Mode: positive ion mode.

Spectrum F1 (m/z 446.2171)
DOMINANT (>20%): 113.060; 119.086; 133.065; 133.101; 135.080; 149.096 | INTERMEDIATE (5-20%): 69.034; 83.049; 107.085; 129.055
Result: Low-mass fragments fit 133.101 C10H13+, 119.086 C9H11+, 107.085 C8H11+. Formula candidates: C24H32NO7+ 0.49. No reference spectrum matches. Elutes at 4.1 min.

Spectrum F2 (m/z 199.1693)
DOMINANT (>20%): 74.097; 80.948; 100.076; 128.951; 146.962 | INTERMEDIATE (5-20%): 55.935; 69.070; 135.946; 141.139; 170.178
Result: Ion C12H23O2+, likely [M+H]+ of C12H22O2; structure open. Much of the strong signal is not assigned to this ion. Elutes at 4.8 min.

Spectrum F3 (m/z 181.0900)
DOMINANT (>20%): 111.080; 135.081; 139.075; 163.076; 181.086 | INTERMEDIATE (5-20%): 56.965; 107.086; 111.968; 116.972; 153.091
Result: No confident formula. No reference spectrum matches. Elutes at 4.0 min.

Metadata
Source given for the study: environmental samples
MS platform: Q Exactive
Study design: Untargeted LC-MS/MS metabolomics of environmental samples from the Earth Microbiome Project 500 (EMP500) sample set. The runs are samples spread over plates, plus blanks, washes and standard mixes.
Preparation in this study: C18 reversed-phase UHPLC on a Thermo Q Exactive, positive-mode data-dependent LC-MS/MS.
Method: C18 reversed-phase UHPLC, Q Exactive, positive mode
Title: EMP 500 Metabolomics
MassIVE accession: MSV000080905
